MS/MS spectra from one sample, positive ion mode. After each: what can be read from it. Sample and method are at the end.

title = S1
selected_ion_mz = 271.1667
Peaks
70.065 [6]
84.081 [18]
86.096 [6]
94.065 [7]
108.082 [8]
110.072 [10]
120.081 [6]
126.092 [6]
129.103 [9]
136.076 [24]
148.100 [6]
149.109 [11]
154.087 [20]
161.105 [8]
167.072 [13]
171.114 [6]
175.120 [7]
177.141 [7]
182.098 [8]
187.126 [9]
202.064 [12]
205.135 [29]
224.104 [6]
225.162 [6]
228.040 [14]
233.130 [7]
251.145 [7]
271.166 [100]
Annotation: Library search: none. Formula candidates: C13H23N2O4+ (score 0.81, explains 81%). If right, neutral C13H22N2O4, [M+H]+. If C13H23N2O4+: fragments: 225.162 C12H21N2O2+, 205.135 C12H17N2O+, 182.098 C13H12N+, 177.141 C11H17N2+, 171.114 C8H15N2O2+, 167.072 C9H11O3+, 154.087 C8H12NO2+, 149.109 C9H13N2+, 136.076 C8H10NO+, 129.103 C6H13N2O+, 126.092 C7H12NO+, 120.081 C8H10N+, 108.082 C7H10N+, 94.065 C6H8N+, 86.096 C5H12N+, 84.081 C5H10N+, 70.065 C4H8N+. Precursor loses CH2O2 to 225.162. Retention 2.4 min.

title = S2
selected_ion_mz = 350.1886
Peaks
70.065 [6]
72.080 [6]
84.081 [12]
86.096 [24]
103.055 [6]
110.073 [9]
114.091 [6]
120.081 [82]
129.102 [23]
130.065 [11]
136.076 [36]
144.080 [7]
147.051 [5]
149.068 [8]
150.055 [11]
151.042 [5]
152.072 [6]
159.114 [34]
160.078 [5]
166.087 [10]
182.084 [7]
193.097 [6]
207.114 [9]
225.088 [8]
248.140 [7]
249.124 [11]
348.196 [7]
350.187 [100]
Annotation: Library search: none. Formula: undetermined. Fragments with one fitting formula: 152.072 C8H10NO2+, 130.065 C9H8N+, 120.081 C8H10N+, 103.055 C8H7+, 86.096 C5H12N+, 84.081 C5H10N+, 72.080 C4H10N+, 70.065 C4H8N+. Retention 2.6 min.

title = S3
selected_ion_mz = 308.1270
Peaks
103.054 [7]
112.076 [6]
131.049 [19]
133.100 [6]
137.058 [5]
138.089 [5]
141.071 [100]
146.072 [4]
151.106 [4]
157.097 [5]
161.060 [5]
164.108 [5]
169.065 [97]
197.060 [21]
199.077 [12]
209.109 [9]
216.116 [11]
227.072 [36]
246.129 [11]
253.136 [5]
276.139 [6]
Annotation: Likely Piperine, O=C(C=CC=Cc1ccc2c(c1)OCO2)N1CCCCC1 (C17H19NO3, [M+Na]+). This ion alone may not settle the call. Estimated probability 0.87. Retention 5.2 min.
Peak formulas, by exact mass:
m/z 227.072 C14H11O3+ loss of C3H8NNa
m/z 199.077 C13H11O2+
m/z 197.060 C13H9O2+
m/z 169.065 C12H9O+
m/z 164.108 C10H14NO+ (*C=CC=CC(=O)N1CCCCC1)
m/z 161.060 C10H9O2+
m/z 141.071 C11H9+
m/z 138.089 C6H13NNaO+
m/z 137.058 C6H10NaO2+
m/z 131.049 C9H7O+
m/z 112.076 C6H10NO+ (*C(=O)N1CCCCC1)
m/z 103.054 C8H7+

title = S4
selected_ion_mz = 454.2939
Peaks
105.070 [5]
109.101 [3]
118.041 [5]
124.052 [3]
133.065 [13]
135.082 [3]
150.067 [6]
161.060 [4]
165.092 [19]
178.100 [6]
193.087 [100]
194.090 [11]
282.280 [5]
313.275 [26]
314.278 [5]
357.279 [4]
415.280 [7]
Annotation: Ion formula probably C21H45NO7P+. Estimated probability 0.87. Retention 5.4 min.
Peak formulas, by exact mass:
m/z 313.275 C19H37O3+
m/z 282.280 C18H36NO+
m/z 193.087 C11H13O3+
m/z 165.092 C10H13O2+
m/z 161.060 C10H9O2+
m/z 133.065 C9H9O+
m/z 105.070 C8H9+

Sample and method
Sample origin: Homo sapiens
MS platform: maXis
Material: homogenized human fecal material
Method: positive polarity, maXis Q-TOF
Study: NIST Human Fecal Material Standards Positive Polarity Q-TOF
